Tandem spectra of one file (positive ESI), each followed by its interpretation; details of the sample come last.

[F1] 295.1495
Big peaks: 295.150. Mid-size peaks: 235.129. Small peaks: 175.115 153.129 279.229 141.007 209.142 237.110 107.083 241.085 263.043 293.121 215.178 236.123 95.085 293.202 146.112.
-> Ion formula probably C14H24NaO5+. A better scan would help confirm this. RT = 266 s

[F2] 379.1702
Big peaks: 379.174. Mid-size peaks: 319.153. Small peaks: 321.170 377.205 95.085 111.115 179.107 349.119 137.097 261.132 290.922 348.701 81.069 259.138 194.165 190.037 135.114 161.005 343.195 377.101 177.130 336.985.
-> Composition C18H28NaO7+; not identified further. A better scan would help confirm this. RT = 278 s

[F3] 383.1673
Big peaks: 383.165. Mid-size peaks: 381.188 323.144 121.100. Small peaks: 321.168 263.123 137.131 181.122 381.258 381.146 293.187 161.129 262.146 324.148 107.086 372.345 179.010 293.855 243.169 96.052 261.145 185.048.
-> C17H28NaO8+; most likely C17H28O8 as [M+Na]+. No structure assigned. RT = 284 s

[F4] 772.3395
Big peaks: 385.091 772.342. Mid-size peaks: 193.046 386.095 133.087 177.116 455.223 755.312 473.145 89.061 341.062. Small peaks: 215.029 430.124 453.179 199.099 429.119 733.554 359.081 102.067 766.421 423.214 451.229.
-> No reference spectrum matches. Formula: undetermined. Precursor loses NH3 to 755.312. RT = 275 s

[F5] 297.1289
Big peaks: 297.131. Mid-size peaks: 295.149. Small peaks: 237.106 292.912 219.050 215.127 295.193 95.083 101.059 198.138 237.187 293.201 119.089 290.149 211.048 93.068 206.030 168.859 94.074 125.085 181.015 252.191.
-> Composition C13H22NaO6+; not identified further. A better scan would help confirm this. RT = 265 s

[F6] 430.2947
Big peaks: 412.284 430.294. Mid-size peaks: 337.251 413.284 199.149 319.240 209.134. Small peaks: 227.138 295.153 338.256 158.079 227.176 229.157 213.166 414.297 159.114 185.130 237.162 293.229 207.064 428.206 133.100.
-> [M+H-2H2O]+ of C26H43NO6, probably glycocholic acid, CC(CCC(=O)NCC(=O)O)C1CCC2C3C(O)CC4CC(O)CCC4(C)C3CC(O)C12C. Class: Steroids and steroid derivatives. RT = 263 s.
Fragment ions: 133.100 = C10H13+ | 158.079 = C7H12NO3+ (*C(C)CCC(=O)NCC(=O)O) | 185.130 = C14H17+ | 207.064 = C11H11O4+ | 227.176 = C17H23+ | 229.157 = C16H21O+ | 237.162 = C18H21+ | 319.240 = C24H31+ | 337.251 = C24H33O+ (loss of C2H7NO3) | 412.284 = C26H38NO3+ (loss of H2O) | 430.294 = C26H40NO4+ precursor
Possible structures for C26H43NO6 [M+H-2H2O]+ (probability): glycocholic acid, CC(CCC(=O)NCC(=O)O)C1CCC2C3C(O)CC4CC(O)CCC4(C)C3CC(O)C12C, p=0.73 | CC(CCC(=O)NCC(=O)O)C1CCC2C3(O)CCC4CC(O)CCC4(C)C3CC(O)C12C, p=0.03 | not listed, p=0.24

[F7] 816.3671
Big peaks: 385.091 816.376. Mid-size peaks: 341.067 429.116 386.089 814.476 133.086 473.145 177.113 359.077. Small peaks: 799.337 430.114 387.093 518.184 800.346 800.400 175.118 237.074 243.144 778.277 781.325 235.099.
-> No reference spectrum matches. Formula: undetermined. Precursor loses NH3 to 799.337, H2O + NH3 to 781.325. RT = 276 s

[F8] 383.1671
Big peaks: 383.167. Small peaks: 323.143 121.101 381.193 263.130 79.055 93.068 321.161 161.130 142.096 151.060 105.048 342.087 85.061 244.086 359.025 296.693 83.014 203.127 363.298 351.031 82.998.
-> Ion formula probably C17H28NaO8+. A better scan would help confirm this. RT = 282 s.
Fragment ions: 79.055 = C6H7+ | 82.998 = H3O5+ | 121.101 = C9H13+ | 151.060 = C5H11O5+ | 203.127 = C10H19O4+ | 323.143 = C15H24NaO6+ (loss of C2H4O2) | 383.167 = C17H28NaO8+ precursor

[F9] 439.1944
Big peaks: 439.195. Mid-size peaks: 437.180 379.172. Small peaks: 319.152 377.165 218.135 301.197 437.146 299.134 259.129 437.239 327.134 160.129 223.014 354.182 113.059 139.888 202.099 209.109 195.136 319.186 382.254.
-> Ion formula probably C20H32NaO9+. A better scan would help confirm this. RT = 266 s

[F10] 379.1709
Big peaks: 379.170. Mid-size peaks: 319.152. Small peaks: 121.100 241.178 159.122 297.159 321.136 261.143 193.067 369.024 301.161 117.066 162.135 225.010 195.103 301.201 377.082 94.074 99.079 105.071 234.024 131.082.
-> Ion formula probably C20H27O7+. A better scan would help confirm this. RT = 277 s

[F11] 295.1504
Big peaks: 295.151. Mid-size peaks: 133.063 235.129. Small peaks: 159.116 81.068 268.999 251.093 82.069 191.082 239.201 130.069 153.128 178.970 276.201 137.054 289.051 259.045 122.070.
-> Ion formula probably C14H24NaO5+. A better scan would help confirm this. RT = 276 s

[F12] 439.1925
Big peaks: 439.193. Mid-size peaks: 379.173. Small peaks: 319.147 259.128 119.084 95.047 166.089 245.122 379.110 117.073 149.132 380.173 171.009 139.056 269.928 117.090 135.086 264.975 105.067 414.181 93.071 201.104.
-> Ion formula probably C20H32NaO9+. A better scan would help confirm this. RT = 279 s.
Fragment ions: 95.047 = C4H8NaO+ | 117.090 = C6H13O2+ | 119.084 = C9H11+ | 149.132 = C11H17+ | 259.128 = C14H20NaO3+ | 319.147 = C16H24NaO5+ | 439.193 = C20H32NaO9+ precursor

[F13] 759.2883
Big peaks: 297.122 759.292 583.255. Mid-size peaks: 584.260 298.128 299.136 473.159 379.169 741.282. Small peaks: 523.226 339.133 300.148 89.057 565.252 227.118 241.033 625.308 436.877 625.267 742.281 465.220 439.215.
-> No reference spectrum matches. Formula: undetermined. Precursor loses C6H8O6 to 583.255. RT = 267 s

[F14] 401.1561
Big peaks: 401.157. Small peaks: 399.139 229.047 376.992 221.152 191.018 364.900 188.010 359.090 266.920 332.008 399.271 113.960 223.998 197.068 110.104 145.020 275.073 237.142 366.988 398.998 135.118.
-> Ion formula probably C20H26NaO7+. RT = 283 s

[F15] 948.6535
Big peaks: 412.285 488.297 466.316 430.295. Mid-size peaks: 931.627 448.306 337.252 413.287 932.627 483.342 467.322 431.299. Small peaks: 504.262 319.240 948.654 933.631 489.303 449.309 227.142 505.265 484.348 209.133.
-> [2M+NH4]+ of C26H43NO6; a weak lead is glycocholic acid, CC(CCC(=O)NCC(=O)O)C1CCC2C3C(O)CC4CC(O)CCC4(C)C3CC(O)C12C or something close to it. Another ion of the same compound would help confirm this. RT = 263 s.
Fragment ions: 209.133 = C16H17+ | 227.142 = C16H19O+ | 319.240 = C24H31+ | 337.252 = C24H33O+ | 931.627 = C52H87N2O12+ (loss of NH3) | 948.654 = C52H90N3O12+ precursor

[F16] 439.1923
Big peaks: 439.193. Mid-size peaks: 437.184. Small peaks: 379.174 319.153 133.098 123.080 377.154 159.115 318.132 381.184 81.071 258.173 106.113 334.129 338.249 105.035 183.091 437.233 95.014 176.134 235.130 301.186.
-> Composition C20H32NaO9+; not identified further. A better scan would help confirm this. RT = 265 s

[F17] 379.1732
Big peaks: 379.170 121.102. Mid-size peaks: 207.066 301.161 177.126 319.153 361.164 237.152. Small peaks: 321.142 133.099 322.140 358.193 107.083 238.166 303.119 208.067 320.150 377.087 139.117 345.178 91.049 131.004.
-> Ion formula probably C18H28NaO7+. A better scan would help confirm this. RT = 281 s

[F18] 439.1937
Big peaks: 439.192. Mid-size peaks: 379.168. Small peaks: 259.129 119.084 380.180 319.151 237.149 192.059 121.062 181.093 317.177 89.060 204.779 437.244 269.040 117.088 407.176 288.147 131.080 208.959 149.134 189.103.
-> Ion formula probably C20H32NaO9+. A better scan would help confirm this. RT = 280 s

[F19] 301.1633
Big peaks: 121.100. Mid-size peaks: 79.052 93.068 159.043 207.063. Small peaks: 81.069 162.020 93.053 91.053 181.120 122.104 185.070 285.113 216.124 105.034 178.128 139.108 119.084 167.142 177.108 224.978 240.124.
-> C15H25O6+; most likely C15H24O6 as [M+H]+. No structure assigned. RT = 282 s.
Fragment ions: 79.052 = C6H7+ | 81.069 = C6H9+ | 91.053 = C7H7+ | 93.053 = C3H9O3+ | 105.034 = C7H5O+ | 119.084 = C9H11+ | 121.100 = C9H13+ | 159.043 = C10H7O2+ | 167.142 = C11H19O+ | 181.120 = C11H17O2+

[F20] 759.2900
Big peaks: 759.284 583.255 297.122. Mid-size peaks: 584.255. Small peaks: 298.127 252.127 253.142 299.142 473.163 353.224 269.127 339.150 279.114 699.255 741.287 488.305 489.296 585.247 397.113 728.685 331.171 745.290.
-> Ion formula probably C39H43N4O12+. A better scan would help confirm this. RT = 265 s.
Fragment ions: 269.127 = C16H17N2O2+ | 279.114 = C22H15+ | 297.122 = C17H17N2O3+ | 488.305 = C34H38N3+ | 699.255 = C38H39N2O11+ (loss of CH4N2O) | 759.284 = C39H43N4O12+ precursor

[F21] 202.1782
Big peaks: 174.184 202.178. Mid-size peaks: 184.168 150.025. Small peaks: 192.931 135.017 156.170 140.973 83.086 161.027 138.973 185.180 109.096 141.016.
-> C11H24NO2+; most likely C11H23NO2 as [M+H]+. No structure assigned. A better scan would help confirm this. RT = 272 s.
Fragment ions: 83.086 = C6H11+ | 174.184 = C10H24NO+ (loss of CO) | 184.168 = C11H22NO+ (loss of H2O) | 202.178 = C11H24NO2+ precursor
Possible structures for C11H23NO2 [M+H]+ (probability): CCCCCCCCN(C=O)CCO (in silico), p=0.14 | not listed, p=0.86

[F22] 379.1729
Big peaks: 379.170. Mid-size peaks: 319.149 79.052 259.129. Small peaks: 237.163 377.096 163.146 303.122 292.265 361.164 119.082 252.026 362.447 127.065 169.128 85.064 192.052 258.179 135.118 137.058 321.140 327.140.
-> Composition C18H28NaO7+; not identified further. A better scan would help confirm this. RT = 277 s

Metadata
Species: Homo sapiens
Acquired on: maXis impact HD
Preparation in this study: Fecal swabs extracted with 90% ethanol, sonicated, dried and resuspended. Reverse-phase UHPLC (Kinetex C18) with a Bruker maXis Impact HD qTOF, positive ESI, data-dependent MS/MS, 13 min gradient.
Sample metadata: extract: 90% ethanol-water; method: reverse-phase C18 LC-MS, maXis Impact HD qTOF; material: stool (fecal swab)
Study: American Gut Phase 1 - Metabolomics
